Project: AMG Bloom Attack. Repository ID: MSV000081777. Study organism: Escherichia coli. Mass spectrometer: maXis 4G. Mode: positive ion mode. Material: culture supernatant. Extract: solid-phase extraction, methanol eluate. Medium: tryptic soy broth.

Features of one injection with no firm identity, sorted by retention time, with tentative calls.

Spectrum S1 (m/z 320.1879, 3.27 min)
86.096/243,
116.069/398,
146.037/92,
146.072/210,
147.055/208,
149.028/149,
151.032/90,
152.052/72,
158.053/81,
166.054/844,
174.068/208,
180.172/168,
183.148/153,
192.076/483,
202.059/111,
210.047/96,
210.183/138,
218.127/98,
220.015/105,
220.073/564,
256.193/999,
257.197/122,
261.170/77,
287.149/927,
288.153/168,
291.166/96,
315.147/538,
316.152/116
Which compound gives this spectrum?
Ion formula probably C15H30NO4S+. This scan alone may not settle the call.

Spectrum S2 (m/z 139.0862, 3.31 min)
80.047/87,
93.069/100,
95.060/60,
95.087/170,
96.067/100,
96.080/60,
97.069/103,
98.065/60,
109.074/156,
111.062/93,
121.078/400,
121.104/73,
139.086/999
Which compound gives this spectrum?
Assigned ions: 96.080 C6H10N+, 95.060 C5H7N2+. Ion formula probably C7H11N2O+.

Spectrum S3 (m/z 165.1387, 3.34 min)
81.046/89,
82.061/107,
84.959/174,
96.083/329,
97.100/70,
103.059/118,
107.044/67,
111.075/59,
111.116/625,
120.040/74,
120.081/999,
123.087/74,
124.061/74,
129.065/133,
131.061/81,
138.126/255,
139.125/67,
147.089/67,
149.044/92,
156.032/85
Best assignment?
Fragment formulas: 120.081 C8H10N+, 111.116 C8H15+, 97.100 C7H13+. C10H17N2+; most likely C10H16N2 as [M+H]+. No structure assigned. (p = 0.73).
Chance of each structure for C10H16N2 [M+H]+: 1-N',1-N'-dimethyl-1-phenylethane-1,1-diamine, CN(C)C(C)(N)c1ccccc1 12% | N-ethyl-3-pyridin-4-ylpropan-1-amine, CCNCCCc1ccncc1 (in silico) 4% | not listed 84%

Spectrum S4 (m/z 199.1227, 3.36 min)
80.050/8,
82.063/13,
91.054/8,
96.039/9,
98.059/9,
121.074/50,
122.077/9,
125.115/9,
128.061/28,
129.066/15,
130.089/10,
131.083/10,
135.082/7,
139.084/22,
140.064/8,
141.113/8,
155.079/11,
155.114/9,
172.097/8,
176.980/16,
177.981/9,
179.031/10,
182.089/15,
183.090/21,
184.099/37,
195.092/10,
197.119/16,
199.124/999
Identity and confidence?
Fragments: 91.054 C7H7+, 80.050 C5H6N+. C13H15N2+; most likely C13H14N2 as [M+H]+. No structure assigned.

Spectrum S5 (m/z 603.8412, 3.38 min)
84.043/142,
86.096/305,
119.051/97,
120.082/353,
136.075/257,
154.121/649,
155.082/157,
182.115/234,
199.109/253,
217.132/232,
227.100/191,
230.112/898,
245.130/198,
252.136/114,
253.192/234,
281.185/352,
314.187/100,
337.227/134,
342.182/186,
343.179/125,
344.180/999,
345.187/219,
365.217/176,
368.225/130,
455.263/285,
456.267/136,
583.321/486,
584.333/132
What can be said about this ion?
Fragments with one fitting formula: 86.096 C5H12N+. Often a marker: 86.096 (leucine or isoleucine immonium); isomers are possible.

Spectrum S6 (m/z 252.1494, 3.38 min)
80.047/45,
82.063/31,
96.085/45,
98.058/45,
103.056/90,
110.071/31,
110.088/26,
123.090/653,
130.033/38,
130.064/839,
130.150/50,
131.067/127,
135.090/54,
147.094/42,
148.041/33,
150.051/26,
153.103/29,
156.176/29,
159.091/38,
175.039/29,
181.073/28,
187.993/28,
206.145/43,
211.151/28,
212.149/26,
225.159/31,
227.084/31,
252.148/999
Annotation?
C16H18N3+; most likely C16H17N3 as [M+H]+. No structure assigned. Class: Indoles and derivatives. This scan alone may not settle the call. (p = 0.72)

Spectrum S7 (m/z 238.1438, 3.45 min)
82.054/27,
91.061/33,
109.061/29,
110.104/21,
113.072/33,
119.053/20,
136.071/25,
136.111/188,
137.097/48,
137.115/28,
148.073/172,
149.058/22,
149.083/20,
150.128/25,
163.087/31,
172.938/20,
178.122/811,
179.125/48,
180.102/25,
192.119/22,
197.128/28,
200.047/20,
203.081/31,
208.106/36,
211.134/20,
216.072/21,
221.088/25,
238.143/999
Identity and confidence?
C13H20NO3+; most likely C13H19NO3 as [M+H]+. No structure assigned. This scan alone may not settle the call. (p = 0.79)

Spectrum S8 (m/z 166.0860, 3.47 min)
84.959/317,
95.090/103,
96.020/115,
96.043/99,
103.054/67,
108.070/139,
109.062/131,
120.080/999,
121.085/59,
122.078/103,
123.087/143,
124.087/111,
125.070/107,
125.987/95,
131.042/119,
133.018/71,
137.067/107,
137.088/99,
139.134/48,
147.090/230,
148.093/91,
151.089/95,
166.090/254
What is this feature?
Fragments: 120.080 C8H10N+, 103.054 C8H7+. C9H12NO2+; most likely C9H11NO2 as [M+H]+. No structure assigned.

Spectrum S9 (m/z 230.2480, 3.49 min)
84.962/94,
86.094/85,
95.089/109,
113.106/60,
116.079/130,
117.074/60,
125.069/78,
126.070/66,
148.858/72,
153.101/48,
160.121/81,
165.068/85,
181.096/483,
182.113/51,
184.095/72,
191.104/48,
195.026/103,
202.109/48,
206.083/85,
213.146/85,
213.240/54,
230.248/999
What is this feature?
Ion formula probably C14H32NO+.

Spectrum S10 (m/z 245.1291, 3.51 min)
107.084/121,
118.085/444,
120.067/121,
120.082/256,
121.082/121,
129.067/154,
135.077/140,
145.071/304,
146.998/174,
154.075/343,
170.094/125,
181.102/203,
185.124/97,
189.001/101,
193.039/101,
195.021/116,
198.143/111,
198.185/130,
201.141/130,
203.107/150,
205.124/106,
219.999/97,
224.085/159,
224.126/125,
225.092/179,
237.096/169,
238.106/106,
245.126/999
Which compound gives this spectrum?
Ion formula probably C14H17N2O2+. This scan alone may not settle the call.

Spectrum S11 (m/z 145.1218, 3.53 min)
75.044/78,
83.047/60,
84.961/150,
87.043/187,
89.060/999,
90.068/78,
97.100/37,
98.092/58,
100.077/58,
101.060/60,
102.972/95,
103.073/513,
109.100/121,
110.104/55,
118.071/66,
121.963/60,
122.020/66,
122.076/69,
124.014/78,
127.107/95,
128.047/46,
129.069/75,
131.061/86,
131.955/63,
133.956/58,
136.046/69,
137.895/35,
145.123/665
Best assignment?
Neutral losses: 2 H2O to 109.100, C3H6 to 103.073, C4H8 to 89.060. Fragments with one fitting formula: 89.060 C4H9O2+, 87.043 C4H7O2+, 75.044 C3H7O2+. Often a marker: 89.060 (polyethylene glycol unit); isomers are possible.

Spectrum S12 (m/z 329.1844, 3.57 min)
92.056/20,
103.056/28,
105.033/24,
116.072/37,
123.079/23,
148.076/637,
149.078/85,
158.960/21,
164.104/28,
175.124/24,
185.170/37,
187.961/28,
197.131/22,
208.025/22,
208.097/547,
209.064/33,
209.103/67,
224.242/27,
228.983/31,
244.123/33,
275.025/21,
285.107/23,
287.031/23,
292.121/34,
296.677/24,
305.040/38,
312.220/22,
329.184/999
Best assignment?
Composition C19H25N2O3+; not identified further. This scan alone may not settle the call.

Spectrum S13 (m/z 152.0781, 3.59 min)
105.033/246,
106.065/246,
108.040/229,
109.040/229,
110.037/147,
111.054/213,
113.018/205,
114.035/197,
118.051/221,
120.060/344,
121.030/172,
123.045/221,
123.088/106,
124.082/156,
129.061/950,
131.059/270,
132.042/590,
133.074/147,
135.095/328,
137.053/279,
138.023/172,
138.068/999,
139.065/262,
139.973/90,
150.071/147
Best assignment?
Neutral losses: CO to 124.082.

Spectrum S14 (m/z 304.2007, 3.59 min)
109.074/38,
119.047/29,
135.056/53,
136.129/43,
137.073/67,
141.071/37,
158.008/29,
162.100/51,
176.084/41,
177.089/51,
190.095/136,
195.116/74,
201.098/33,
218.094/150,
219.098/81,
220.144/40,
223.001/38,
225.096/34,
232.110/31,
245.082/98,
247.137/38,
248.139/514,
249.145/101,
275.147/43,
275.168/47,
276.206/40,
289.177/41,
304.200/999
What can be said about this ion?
Ion formula probably C17H26N3O2+. This scan alone may not settle the call. (p = 0.70)

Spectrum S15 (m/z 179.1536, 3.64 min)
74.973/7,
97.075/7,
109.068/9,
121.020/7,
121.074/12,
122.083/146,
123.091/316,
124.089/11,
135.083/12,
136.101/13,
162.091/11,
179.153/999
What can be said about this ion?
C11H19N2+; most likely C11H18N2 as [M+H]+. No structure assigned. This scan alone may not settle the call. (p = 0.79).
Chance of each structure for C11H18N2 [M+H]+: Cc1cnc(C)c(CCC(C)C)n1 13% | 2,5-Dimethyl-3-(2-methylbutyl)pyrazine, CCC(C)Cc1nc(C)cnc1C 5% | 3,5-dimethyl-2-(3-methylbutyl)pyrazine, Cc1cnc(CCC(C)C)c(C)n1 4% | 2,3-dimethyl-5-(2-methylbutyl)pyrazine, CCC(C)Cc1cnc(C)c(C)n1 4% | 5-Isopentyl-2,3-dimethylpyrazine, Cc1ncc(CCC(C)C)nc1C 3% | not listed 71%

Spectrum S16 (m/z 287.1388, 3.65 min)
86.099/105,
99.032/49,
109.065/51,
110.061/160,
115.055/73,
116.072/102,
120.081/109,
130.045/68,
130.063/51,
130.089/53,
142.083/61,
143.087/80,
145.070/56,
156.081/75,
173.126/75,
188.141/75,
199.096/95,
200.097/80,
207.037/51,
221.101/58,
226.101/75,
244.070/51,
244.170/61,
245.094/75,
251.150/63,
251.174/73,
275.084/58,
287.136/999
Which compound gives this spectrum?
Fragments with one fitting formula: 120.081 C8H10N+. Often a marker: 120.081 (phenylalanine immonium); isomers are possible.

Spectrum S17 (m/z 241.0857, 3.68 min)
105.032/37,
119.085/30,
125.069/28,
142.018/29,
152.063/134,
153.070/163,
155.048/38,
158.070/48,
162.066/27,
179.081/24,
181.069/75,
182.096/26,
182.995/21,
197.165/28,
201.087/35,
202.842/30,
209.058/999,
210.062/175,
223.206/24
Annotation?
C15H13O3+; most likely C15H12O3 as [M+H]+. No structure assigned. This scan alone may not settle the call. (p = 0.91).
Chance of each structure for C15H12O3 [M+H]+: Methyl 2-benzoylbenzoate, COC(=O)c1ccccc1C(=O)c1ccccc1 28% | not listed 72%

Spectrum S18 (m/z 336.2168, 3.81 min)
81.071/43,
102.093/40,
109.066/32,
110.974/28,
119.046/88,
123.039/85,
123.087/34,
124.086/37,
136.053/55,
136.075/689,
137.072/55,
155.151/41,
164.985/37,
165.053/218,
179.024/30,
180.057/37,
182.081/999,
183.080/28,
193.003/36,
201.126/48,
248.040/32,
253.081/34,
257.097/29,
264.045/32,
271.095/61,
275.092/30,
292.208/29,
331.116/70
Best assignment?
Likely C10:0 N-Acyl Tyrosine, CCCCCCCCCC(=O)NC(Cc1ccc(O)cc1)C(=O)O or a close isomer (C19H29NO4, [M+H]+). This scan alone may not settle the call. (p = 0.70).
Chance of each structure for C19H29NO4 [M+H]+: C10:0 N-Acyl Tyrosine, CCCCCCCCCC(=O)NC(Cc1ccc(O)cc1)C(=O)O 35% | not listed 65%

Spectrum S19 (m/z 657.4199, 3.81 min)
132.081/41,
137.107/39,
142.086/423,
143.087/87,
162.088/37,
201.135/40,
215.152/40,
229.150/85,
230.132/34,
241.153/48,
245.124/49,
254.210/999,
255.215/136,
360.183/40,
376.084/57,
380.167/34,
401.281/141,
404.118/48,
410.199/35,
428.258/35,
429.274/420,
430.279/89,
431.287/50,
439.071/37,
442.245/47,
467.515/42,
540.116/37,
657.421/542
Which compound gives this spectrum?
Peaks explained: 254.210 C15H28NO2+, 142.086 C7H12NO2+. Ion formula probably C36H57N4O7+. (p = 0.57)
